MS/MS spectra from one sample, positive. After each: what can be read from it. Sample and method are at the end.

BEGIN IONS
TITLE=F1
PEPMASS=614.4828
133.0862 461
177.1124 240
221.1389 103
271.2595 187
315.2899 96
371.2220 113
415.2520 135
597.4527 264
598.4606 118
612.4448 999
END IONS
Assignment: C31H68NO10+; most likely C31H64O10 as [M+NH4]+. No structure assigned. Elutes at 545 s.

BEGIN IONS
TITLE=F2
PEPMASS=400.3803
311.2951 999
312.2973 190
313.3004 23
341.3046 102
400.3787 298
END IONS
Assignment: Tentatively 2-hydroxyethyl-dimethyl-(2-octadecanoyloxyethyl)azanium, CCCCCCCCCCCCCCCCCC(=O)OCC[N+](C)(C)CCO or a related isomer (C24H50NO3, [M]+). Elutes at 545 s.
Peak assignments: 311.2951 C20H39O2+ (C4H11NO lost); 341.3046 C21H41O3+ (C3H9N lost); 400.3787 C24H50NO3+ precursor
Structure candidates for C24H50NO3 [M]+, most likely first: 2-hydroxyethyl-dimethyl-(2-octadecanoyloxyethyl)azanium, CCCCCCCCCCCCCCCCCC(=O)OCC[N+](C)(C)CCO (0.59); none of these (0.41)

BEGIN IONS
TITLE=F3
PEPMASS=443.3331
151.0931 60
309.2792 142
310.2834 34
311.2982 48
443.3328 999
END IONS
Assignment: C23H48NaO6+; most likely C23H48O6 as [M+Na]+. No structure assigned. Class: Organooxygen compounds. Another ion of the same compound would help confirm this. Elutes at 539 s.

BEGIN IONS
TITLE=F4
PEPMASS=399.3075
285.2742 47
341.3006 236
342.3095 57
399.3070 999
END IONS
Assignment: Composition C21H44NaO5+; not identified further. Another ion of the same compound would help confirm this. Elutes at 534 s.

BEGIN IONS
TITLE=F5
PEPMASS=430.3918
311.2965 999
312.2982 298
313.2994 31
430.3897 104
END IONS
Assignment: Tentatively bis(2-hydroxyethyl)-methyl-(2-octadecanoyloxyethyl)azanium, CCCCCCCCCCCCCCCCCC(=O)OCC[N+](C)(CCO)CCO or a related isomer (C25H52NO4, [M]+). Elutes at 533 s.
Peak assignments: 311.2965 C20H39O2+; 430.3897 C25H52NO4+ precursor
Structure candidates, most likely first: bis(2-hydroxyethyl)-methyl-(2-octadecanoyloxyethyl)azanium, CCCCCCCCCCCCCCCCCC(=O)OCC[N+](C)(CCO)CCO as [M]+ (0.62); 2-(2-prop-2-enoxyethoxy)ethyl octadecanoate, C=CCOCCOCCOC(=O)CCCCCCCCCCCCCCCCC as [M+NH4]+ (0.04); 2-[2-[2-(methylamino)ethoxy]ethoxy]ethyl octadecanoate, CCCCCCCCCCCCCCCCCC(=O)OCCOCCOCCNC as [M+H]+ (0.03); none of these (0.31)

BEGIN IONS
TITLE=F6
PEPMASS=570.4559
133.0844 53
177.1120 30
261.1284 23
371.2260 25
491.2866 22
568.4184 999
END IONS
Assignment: C29H64NO9+; most likely C29H60O9 as [M+NH4]+. No structure assigned. Some main peaks are unassigned, so the spectrum may be mixed. Elutes at 546 s.

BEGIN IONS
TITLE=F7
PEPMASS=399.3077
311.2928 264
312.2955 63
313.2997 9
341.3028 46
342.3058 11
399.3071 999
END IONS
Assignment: Tentatively 2-[2-[2-(2-tridecan-7-yloxyethoxy)ethoxy]ethoxy]ethanol, CCCCCCC(CCCCCC)OCCOCCOCCOCCO or a related isomer (C21H44O5, [M+Na]+). Class: Organooxygen compounds. Another ion of the same compound would help confirm this. Elutes at 556 s.
Peak assignments: 311.2928 C20H39O2+ (CH5NaO3 lost); 341.3028 C21H41O3+ (H3NaO2 lost); 399.3071 C21H44NaO5+ precursor

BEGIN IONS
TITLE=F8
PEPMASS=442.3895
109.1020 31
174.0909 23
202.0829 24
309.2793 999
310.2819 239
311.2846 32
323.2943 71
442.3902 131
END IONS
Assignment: Tentative composition C26H52NO4+. A better scan would help confirm this. Elutes at 528 s.
Peak assignments: 309.2793 C20H37O2+; 323.2943 C21H39O2+; 442.3902 C26H52NO4+ precursor

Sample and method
Source given for the study: Homo sapiens
Acquired on: maXis
Sample: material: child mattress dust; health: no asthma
Study: Mattress Dust
Accession: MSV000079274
